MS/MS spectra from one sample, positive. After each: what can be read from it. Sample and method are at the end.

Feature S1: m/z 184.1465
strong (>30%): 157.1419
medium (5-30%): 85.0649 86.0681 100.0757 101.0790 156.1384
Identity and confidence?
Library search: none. No formula scored well. Fragments with one fitting formula: 156.1384 C9H18NO+. Retention 2.7 min.

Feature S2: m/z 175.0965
strong (>30%): 111.0441 [C6H7O2+ (C2H8O2 lost)] 115.0754 [C6H11O2+ (C2H4O2 lost)] 129.0546 [C6H9O3+ (C2H6O lost)] 143.0703 [C7H11O3+ (CH4O lost)] 161.0808 [C7H13O4+ (CH2 lost)]
medium (5-30%): 83.0493 [C5H7O+ (C3H8O3 lost)] 88.0216 97.0649 [C6H9O+ (C2H6O3 lost)] 130.0321
What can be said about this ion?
[M+H]+ of C8H14O4, probably Dimethyl adipate, COC(=O)CCCCC(=O)OC. Class: Fatty Acyls. Estimated probability 0.75. Retention 2.8 min.
Ranked candidates for C8H14O4 [M+H]+: Dimethyl adipate, COC(=O)CCCCC(=O)OC, p=0.75; not listed, p=0.25

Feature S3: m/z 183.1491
strong (>30%): 113.9637 156.1384 [C9H18NO+ (HCN lost)]
medium (5-30%): 85.0649 [C5H9O+ (C5H10N2 lost)] 90.9477 100.0757 [C5H10NO+ (C5H9N lost)] 131.9742 141.9586 159.9691 183.1495 [C10H19N2O+ (precursor)]
Annotation?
Likely formula C10H18N2O ([M+H]+, ion C10H19N2O+). A better scan would help confirm this. Estimated probability 0.89. Retention 2.8 min.

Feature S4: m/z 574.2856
strong (>30%): 123.1168 [C9H15+] 159.0652 [C7H11O4+] 216.1231 [C10H18NO4+] 360.1653 [C16H26NO8+] 574.2859 [C27H44NO12+ (precursor)]
medium (5-30%): 81.0700 [C6H9+] 84.0809 [C5H10N+] 99.0440 [C5H7O2+] 102.0913 [C5H12NO+] 115.0390 [C5H7O3+]
weak (<5%): 145.0494 [C6H9O4+] 320.1339 [C13H22NO8+]
Best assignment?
Tentative composition C27H44NO12+. Estimated probability 0.78. Retention 2.9 min.

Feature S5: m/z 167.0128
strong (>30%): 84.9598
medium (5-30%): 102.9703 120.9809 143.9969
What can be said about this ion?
Likely inorganic or metal-containing ion. Estimated probability 0.80. Retention 3.0 min.

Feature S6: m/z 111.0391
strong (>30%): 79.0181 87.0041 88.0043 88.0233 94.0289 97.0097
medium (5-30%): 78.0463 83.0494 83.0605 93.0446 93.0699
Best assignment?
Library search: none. No formula scored well. Retention 3.0 min.

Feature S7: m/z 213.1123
strong (>30%): 111.0805 [C7H11O+ (C4H6O3 lost)] 153.0911 [C9H13O2+ (C2H4O2 lost)] 181.0860 [C10H13O3+ (CH4O lost)]
medium (5-30%): 93.0700 [C7H9+ (C4H8O4 lost)] 109.1012 [C8H13+ (C3H4O4 lost)] 125.0962 [C8H13O+ (C3H4O3 lost)] 137.0962 [C9H13O+ (C2H4O3 lost)] 195.1384
weak (<5%): 107.0855 [C8H11+ (C3H6O4 lost)] 121.1010 [C9H13+ (C2H4O4 lost)] 149.1325 177.1276
Best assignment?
Likely formula C11H16O4 ([M+H]+, ion C11H17O4+). Estimated probability 0.87. Retention 3.1 min.

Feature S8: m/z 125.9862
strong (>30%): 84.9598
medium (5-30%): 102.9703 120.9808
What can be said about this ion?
Likely calcium adduct ion: CaC3H4NO2+. Estimated probability 0.65. Retention 3.1 min.

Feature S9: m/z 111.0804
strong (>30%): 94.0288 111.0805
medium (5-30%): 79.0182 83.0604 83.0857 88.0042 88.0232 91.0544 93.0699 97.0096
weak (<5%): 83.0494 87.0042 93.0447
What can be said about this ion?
Likely formula C7H10O ([M+H]+, ion C7H11O+). Retention 3.1 min.

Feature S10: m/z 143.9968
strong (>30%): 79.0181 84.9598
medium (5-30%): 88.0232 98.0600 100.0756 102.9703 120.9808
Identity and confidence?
Likely calcium adduct ion: CaC3H6NO3+. Estimated probability 0.58. Retention 3.2 min.

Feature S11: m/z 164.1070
strong (>30%): 122.0964 [C8H12N+ (C2H2O lost)] 164.1071 [C10H14NO+ (precursor)]
medium (5-30%): 134.0600 [C8H8NO+ (C2H6 lost)] 149.0836 [C9H11NO+•]
weak (<5%): 107.0729 121.0885
Best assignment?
[M+H]+ of C10H13NO, probably 1-[4-(dimethylamino)phenyl]ethanone, CC(=O)c1ccc(N(C)C)cc1. Class: Organooxygen compounds. Estimated probability 0.72. Retention 3.2 min.
Ranked candidates for C10H13NO [M+H]+: 1-[4-(dimethylamino)phenyl]ethanone, CC(=O)c1ccc(N(C)C)cc1, p=0.72; 1-[3-(dimethylamino)phenyl]ethanone, CC(=O)c1cccc(N(C)C)c1, p=0.06; not listed, p=0.22

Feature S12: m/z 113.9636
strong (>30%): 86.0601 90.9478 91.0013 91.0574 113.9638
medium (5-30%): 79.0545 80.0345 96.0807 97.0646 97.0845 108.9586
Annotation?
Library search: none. No formula scored well. Retention 3.2 min.

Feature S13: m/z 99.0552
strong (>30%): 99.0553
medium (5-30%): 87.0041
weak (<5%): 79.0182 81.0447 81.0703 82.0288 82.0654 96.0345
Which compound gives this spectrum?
Likely formula C4H6N2O ([M+H]+, ion C4H7N2O+). Retention 3.2 min.

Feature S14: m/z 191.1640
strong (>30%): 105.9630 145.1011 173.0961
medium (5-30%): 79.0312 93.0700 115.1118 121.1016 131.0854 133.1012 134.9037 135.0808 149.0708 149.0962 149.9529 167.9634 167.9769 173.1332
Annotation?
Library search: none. No formula scored well. Fragments with one fitting formula: 115.1118 C7H15O+. Retention 3.3 min.

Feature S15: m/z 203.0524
strong (>30%): 186.0498 [C12H10S+•] 203.0525 [C12H11OS+ (precursor)]
medium (5-30%): 125.0057 [C6H5OS+ (C6H6 lost)]
weak (<5%): 77.9336 82.9450 109.0107 [C6H5S+ (C6H6O lost)] 113.0594 168.0721
Annotation?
[M+H]+ of C12H10OS; best candidate, uncertain: Diphenylsulfoxide, [O-][S+](c1ccccc1)c1ccccc1. Class: Benzene and substituted derivatives. Estimated probability 0.64. Retention 3.3 min.
Ranked candidates for C12H10OS [M+H]+: Diphenylsulfoxide, [O-][S+](c1ccccc1)c1ccccc1, p=0.64; not listed, p=0.36

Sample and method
Sample origin: Homo sapiens
Mass spectrometer: Q Exactive
Study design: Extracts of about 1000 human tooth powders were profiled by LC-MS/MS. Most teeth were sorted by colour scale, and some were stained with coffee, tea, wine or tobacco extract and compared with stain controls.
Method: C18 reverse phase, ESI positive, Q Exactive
Material: tooth powder
Clinical group: no disease reported
Extract: methanol-water (1:1)
Dataset: phase2 1000 teeth
